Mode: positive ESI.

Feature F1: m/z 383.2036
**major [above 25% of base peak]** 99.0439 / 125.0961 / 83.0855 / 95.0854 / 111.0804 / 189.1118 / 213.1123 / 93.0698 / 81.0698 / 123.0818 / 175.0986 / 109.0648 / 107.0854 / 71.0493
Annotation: Low-mass fragments fit 107.0854 C8H11+, 95.0854 C7H11+, 93.0698 C7H9+, 83.0855 C6H11+, 81.0698 C6H9+. Tentative formulas, best first: C20H31O7+ 0.17. Retention 221 s.

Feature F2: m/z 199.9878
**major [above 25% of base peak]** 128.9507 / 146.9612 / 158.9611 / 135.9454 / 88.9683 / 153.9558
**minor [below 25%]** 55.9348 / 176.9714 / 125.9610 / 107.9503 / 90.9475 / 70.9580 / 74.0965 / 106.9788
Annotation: Reads as inorganic or metal-containing ion. Retention 229 s.

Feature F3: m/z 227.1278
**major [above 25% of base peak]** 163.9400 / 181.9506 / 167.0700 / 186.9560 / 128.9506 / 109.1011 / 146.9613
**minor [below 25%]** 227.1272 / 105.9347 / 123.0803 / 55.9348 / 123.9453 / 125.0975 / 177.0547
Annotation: The ion is C12H19O4+. This scan alone may not settle the call. Much of the strong signal is not assigned to this ion. Retention 209 s.

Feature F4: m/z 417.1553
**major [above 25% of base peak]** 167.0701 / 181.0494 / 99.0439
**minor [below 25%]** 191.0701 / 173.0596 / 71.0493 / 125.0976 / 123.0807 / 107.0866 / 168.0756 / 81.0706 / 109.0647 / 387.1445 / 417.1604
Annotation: C22H25O8+; most likely C22H24O8 as [M+H]+. No structure assigned. Retention 214 s.
Possible structures (probability): COc1cc(C2OCC3C(c4cc(OC)c5c(c4)OCO5)OCC23)cc(OC)c1O as [M+H]+, p=0.07; COc1cc(C2OCC3C(c4cc(OC)c(O)c(OC)c4)OCC23)cc(C=O)c1O as [M+H]+, p=0.04; Ciwujiatone, COc1cc(C(=O)C2COC(c3cc(OC)c(O)c(OC)c3)C2CO)cc(OC)c1O as [M+H-H2O]+, p=0.04; 1-Acetoxypinoresinol, COc1cc(C2OCC3(OC(C)=O)C(c4ccc(O)c(OC)c4)OCC23)ccc1O as [M+H]+, p=0.04; other, p=0.81
Annotated peaks: m/z 387.1445 C21H23O7+ (loss of CH2O); m/z 191.0701 C11H11O3+; m/z 181.0494 C9H9O4+; m/z 173.0596 C11H9O2+; m/z 167.0701 C9H11O3+; m/z 109.0647 C7H9O+; m/z 107.0866 C8H11+; m/z 99.0439 C5H7O2+; m/z 81.0706 C6H9+; m/z 71.0493 C4H7O+

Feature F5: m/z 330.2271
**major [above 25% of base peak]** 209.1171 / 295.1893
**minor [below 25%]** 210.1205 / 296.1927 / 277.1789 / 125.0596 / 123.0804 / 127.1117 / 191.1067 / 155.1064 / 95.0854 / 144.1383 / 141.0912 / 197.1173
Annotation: C17H32NO5+; most likely C17H28O5 as [M+NH4]+. No structure assigned. Much of the strong signal is not assigned to this ion. Retention 200 s.

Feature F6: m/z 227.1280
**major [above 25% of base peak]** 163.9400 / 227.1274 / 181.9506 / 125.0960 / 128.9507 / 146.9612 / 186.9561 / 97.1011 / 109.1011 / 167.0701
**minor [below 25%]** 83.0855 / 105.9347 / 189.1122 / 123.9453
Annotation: The ion is C12H19O4+. This scan alone may not settle the call. Much of the strong signal is not assigned to this ion. Retention 220 s.

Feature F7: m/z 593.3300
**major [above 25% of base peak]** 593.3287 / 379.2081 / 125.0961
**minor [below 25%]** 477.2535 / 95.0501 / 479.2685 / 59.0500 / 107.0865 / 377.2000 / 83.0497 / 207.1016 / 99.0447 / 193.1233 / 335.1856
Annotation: C33H45N4O6+; most likely C33H44N4O6 as [M+H]+. No structure assigned. This scan alone may not settle the call. Retention 234 s.
Possible structures for C33H44N4O6 [M+H]+ (probability): Urobilinogen, CCC1=C(C)C(Cc2[nH]c(Cc3[nH]c(CC4NC(=O)C(C)=C4CC)c(C)c3CCC(=O)O)c(CCC(=O)O)c2C)NC1=O, p=0.34; other, p=0.66
Annotated peaks: m/z 593.3287 C33H45N4O6+ (precursor); m/z 379.2081 C21H31O6+; m/z 377.2000 C22H25N4O2+; m/z 207.1016 C12H15O3+; m/z 193.1233 C12H17O2+; m/z 107.0865 C8H11+; m/z 99.0447 C5H7O2+; m/z 95.0501 C6H7O+; m/z 83.0497 C5H7O+; m/z 59.0500 C3H7O+

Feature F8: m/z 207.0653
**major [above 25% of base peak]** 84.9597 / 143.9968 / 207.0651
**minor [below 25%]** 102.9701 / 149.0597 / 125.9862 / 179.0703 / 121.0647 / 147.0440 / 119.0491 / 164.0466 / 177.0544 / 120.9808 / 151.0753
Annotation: Ion formula probably C11H11O4+. Much of the strong signal is not assigned to this ion. Retention 218 s.

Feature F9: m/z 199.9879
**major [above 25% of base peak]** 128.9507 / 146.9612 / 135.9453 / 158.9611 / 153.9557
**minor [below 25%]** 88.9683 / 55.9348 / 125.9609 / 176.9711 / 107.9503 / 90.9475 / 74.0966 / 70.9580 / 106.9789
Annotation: Reads as inorganic or metal-containing ion. Retention 208 s.

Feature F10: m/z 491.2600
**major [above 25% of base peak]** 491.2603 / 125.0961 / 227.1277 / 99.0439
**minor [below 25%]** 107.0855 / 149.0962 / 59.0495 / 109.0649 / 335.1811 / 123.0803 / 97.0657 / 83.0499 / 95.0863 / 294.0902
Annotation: C25H40NaO8+; most likely C25H40O8 as [M+Na]+. No structure assigned. This scan alone may not settle the call. Retention 216 s.
Annotated peaks: m/z 491.2603 C25H40NaO8+ (precursor); m/z 335.1811 C17H28NaO5+; m/z 227.1277 C12H19O4+; m/z 149.0962 C10H13O+; m/z 109.0649 C7H9O+; m/z 107.0855 C8H11+; m/z 99.0439 C5H7O2+; m/z 97.0657 C6H9O+; m/z 95.0863 C7H11+; m/z 83.0499 C5H7O+; m/z 59.0495 C3H7O+

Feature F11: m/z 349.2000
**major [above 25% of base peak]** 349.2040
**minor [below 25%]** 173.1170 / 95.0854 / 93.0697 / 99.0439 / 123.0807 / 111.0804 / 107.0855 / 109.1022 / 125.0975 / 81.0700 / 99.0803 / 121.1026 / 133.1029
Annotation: Ion formula probably C20H29O5+. This scan alone may not settle the call. Retention 229 s.
Annotated peaks: m/z 349.2040 C20H29O5+ (precursor); m/z 173.1170 C9H17O3+; m/z 111.0804 C7H11O+; m/z 109.1022 C8H13+; m/z 107.0855 C8H11+; m/z 99.0803 C6H11O+; m/z 99.0439 C5H7O2+; m/z 95.0854 C7H11+; m/z 93.0697 C7H9+; m/z 81.0700 C6H9+

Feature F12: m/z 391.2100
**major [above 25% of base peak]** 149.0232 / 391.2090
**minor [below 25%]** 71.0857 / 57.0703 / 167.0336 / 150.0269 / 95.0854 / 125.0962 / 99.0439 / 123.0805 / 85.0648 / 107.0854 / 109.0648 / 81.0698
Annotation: Ion formula probably C20H32NaO6+. Retention 215 s.
Annotated peaks: m/z 391.2090 C20H32NaO6+ (precursor); m/z 167.0336 C8H7O4+; m/z 149.0232 C8H5O3+; m/z 109.0648 C7H9O+; m/z 107.0854 C8H11+; m/z 99.0439 C5H7O2+; m/z 95.0854 C7H11+; m/z 85.0648 C5H9O+; m/z 81.0698 C6H9+; m/z 71.0857 C5H11+; m/z 57.0703 C4H9+

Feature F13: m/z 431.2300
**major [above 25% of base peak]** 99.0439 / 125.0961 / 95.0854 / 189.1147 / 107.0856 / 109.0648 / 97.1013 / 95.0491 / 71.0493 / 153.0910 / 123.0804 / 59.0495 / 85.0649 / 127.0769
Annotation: Low-mass fragments fit 107.0856 C8H11+, 97.1013 C7H13+, 95.0854 C7H11+, 59.0495 C3H7O+. Retention 209 s.

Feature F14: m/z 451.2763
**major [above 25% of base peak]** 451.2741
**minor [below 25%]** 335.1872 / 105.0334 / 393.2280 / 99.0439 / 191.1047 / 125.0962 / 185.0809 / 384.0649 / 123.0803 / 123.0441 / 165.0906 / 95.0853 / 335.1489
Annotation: Low-mass fragments fit 95.0853 C7H11+. Tentative formulas, best first: C24H39N2O6+ 0.15. Retention 205 s.

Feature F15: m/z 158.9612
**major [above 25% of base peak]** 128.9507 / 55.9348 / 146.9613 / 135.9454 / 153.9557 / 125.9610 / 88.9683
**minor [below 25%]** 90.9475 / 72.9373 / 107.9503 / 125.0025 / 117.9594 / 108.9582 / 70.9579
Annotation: Reads as inorganic or metal-containing ion. Retention 214 s.

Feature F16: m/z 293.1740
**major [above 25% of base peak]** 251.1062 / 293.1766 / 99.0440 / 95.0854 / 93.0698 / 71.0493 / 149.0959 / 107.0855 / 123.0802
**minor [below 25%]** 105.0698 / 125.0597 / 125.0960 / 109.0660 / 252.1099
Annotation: Ion formula probably C17H25O4+. This scan alone may not settle the call. Retention 217 s.
Annotated peaks: m/z 293.1766 C17H25O4+ (precursor); m/z 149.0959 C10H13O+; m/z 125.0597 C7H9O2+; m/z 109.0660 C7H9O+; m/z 107.0855 C8H11+; m/z 105.0698 C8H9+; m/z 99.0440 C5H7O2+; m/z 95.0854 C7H11+; m/z 93.0698 C7H9+; m/z 71.0493 C4H7O+

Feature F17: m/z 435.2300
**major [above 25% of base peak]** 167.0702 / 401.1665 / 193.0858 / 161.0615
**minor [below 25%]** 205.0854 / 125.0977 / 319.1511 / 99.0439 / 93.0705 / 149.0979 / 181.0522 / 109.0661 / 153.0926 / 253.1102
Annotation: Ion formula probably C22H36NaO7+. Another ion of the same compound would help confirm this. Retention 200 s.
Annotated peaks: m/z 319.1511 C16H24NaO5+; m/z 205.0854 C12H13O3+; m/z 193.0858 C11H13O3+; m/z 167.0702 C9H11O3+; m/z 109.0661 C7H9O+; m/z 99.0439 C5H7O2+; m/z 93.0705 C7H9+

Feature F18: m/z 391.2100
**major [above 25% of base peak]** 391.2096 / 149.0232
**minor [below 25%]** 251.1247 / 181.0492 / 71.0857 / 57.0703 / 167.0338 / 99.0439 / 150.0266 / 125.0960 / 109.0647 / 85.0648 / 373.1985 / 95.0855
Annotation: Ion formula probably C20H32NaO6+. This scan alone may not settle the call. Retention 200 s.
Annotated peaks: m/z 391.2096 C20H32NaO6+ (precursor); m/z 373.1985 C20H30NaO5+ (loss of H2O); m/z 251.1247 C12H20NaO4+; m/z 181.0492 C9H9O4+; m/z 167.0338 C8H7O4+; m/z 149.0232 C8H5O3+; m/z 109.0647 C7H9O+; m/z 99.0439 C5H7O2+; m/z 95.0855 C7H11+; m/z 85.0648 C5H9O+; m/z 71.0857 C5H11+; m/z 57.0703 C4H9+

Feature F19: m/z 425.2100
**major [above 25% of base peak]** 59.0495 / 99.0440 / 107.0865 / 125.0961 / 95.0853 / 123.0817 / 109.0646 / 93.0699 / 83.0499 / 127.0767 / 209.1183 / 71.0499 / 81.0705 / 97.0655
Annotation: Ion formula probably C20H34NaO8+. Another ion of the same compound would help confirm this. Retention 228 s.
Annotated peaks: m/z 209.1183 C12H17O3+; m/z 127.0767 C7H11O2+; m/z 109.0646 C7H9O+; m/z 107.0865 C8H11+; m/z 99.0440 C5H7O2+; m/z 97.0655 C6H9O+; m/z 95.0853 C7H11+; m/z 93.0699 C7H9+; m/z 83.0499 C5H7O+; m/z 81.0705 C6H9+; m/z 71.0499 C4H7O+; m/z 59.0495 C3H7O+

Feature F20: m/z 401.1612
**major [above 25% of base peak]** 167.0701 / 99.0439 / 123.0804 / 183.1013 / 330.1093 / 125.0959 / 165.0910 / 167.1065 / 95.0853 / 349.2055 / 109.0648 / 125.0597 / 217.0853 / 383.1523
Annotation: Precursor loses H2O to 383.1523. Low-mass fragments fit 95.0853 C7H11+. Tentative formulas, best first: C22H25O7+ 0.48; C23H21N4O3+ 0.08. Retention 205 s.

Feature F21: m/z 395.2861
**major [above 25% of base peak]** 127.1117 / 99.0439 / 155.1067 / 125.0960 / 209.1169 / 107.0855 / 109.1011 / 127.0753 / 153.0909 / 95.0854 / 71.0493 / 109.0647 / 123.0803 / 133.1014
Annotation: Ion formula probably C22H39N2O4+. This scan alone may not settle the call. Retention 228 s.
Annotated peaks: m/z 209.1169 C12H17O3+; m/z 155.1067 C9H15O2+; m/z 153.0909 C9H13O2+; m/z 133.1014 C10H13+; m/z 127.1117 C8H15O+; m/z 127.0753 C7H11O2+; m/z 109.1011 C8H13+; m/z 109.0647 C7H9O+; m/z 107.0855 C8H11+; m/z 99.0439 C5H7O2+; m/z 95.0854 C7H11+; m/z 71.0493 C4H7O+

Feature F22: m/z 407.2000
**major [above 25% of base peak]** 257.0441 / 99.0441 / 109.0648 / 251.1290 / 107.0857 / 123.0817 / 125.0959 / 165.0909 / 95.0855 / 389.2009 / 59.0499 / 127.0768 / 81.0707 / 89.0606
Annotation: C20H32NaO7+; most likely C20H32O7 as [M+Na]+. No structure assigned. This scan alone may not settle the call. Retention 200 s.
Annotated peaks: m/z 251.1290 C14H19O4+; m/z 165.0909 C10H13O2+; m/z 109.0648 C7H9O+; m/z 107.0857 C8H11+; m/z 99.0441 C5H7O2+; m/z 95.0855 C7H11+; m/z 89.0606 C4H9O2+; m/z 81.0707 C6H9+; m/z 59.0499 C3H7O+

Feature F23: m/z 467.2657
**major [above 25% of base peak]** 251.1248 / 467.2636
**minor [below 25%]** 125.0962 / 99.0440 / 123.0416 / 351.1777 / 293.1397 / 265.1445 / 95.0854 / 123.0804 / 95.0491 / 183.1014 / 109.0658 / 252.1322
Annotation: Low-mass fragments fit 109.0658 C7H9O+, 95.0854 C7H11+. Retention 213 s.

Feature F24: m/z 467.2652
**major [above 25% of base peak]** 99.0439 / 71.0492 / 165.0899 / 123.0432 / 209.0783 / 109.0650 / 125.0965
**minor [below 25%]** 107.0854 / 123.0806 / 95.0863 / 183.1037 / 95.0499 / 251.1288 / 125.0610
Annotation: Ion formula probably C25H39O8+. Another ion of the same compound would help confirm this. Retention 234 s.
Annotated peaks: m/z 251.1288 C14H19O4+; m/z 165.0899 C10H13O2+; m/z 125.0610 C7H9O2+; m/z 123.0432 C7H7O2+; m/z 109.0650 C7H9O+; m/z 107.0854 C8H11+; m/z 99.0439 C5H7O2+; m/z 95.0863 C7H11+; m/z 95.0499 C6H7O+; m/z 71.0492 C4H7O+

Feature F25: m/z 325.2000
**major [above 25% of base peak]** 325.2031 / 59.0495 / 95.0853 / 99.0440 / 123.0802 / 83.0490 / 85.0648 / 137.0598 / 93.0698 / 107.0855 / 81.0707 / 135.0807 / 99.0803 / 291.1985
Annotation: Ion formula probably C18H29O5+. This scan alone may not settle the call. Retention 222 s.
Annotated peaks: m/z 325.2031 C18H29O5+ (precursor); m/z 137.0598 C8H9O2+; m/z 107.0855 C8H11+; m/z 99.0803 C6H11O+; m/z 99.0440 C5H7O2+; m/z 95.0853 C7H11+; m/z 93.0698 C7H9+; m/z 85.0648 C5H9O+; m/z 83.0490 C5H7O+; m/z 81.0707 C6H9+; m/z 59.0495 C3H7O+

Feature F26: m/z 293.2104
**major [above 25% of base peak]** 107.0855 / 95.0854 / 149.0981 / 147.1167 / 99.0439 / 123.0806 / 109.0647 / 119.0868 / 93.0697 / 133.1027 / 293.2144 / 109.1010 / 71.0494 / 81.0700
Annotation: Tentatively the lipid FA 18:4;O (C18H28O3, [M+H]+). This scan alone may not settle the call. Retention 230 s.
Annotated peaks: m/z 293.2144 C18H29O3+ (precursor); m/z 147.1167 C11H15+; m/z 119.0868 C9H11+; m/z 109.1010 C8H13+; m/z 109.0647 C7H9O+; m/z 107.0855 C8H11+; m/z 99.0439 C5H7O2+; m/z 95.0854 C7H11+; m/z 93.0697 C7H9+; m/z 81.0700 C6H9+; m/z 71.0494 C4H7O+

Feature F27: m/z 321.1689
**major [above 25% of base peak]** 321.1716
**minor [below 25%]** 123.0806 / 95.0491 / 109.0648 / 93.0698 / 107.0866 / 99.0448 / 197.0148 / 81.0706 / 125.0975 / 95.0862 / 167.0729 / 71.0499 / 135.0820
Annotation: Low-mass fragments fit 107.0866 C8H11+, 95.0862 C7H11+, 93.0698 C7H9+, 81.0706 C6H9+. Retention 220 s.

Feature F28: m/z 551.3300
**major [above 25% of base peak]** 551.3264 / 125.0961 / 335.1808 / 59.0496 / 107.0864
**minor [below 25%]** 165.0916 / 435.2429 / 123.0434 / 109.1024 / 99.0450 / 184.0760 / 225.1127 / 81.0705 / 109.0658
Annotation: Low-mass fragments fit 109.1024 C8H13+, 109.0658 C7H9O+, 107.0864 C8H11+, 99.0450 C5H7O2+, 81.0705 C6H9+, 59.0496 C3H7O+. Tentative formulas, best first: C33H47N2O3S+ 0.26. Retention 235 s.

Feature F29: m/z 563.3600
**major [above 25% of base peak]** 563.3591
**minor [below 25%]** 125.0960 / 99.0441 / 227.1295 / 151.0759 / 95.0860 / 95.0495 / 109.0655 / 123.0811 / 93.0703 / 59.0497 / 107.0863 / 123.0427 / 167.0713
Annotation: Low-mass fragments fit 107.0863 C8H11+, 95.0860 C7H11+, 93.0703 C7H9+, 59.0497 C3H7O+. Tentative formulas, best first: C32H51O8+ 0.14. Retention 232 s.

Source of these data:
Source: Homo sapiens
Mass spectrometer: Q Exactive
Preparation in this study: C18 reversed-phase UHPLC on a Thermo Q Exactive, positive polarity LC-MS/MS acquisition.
Method: C18 RP-UHPLC, positive mode, Q Exactive
Material: feces
Project: ONR HumanStudy
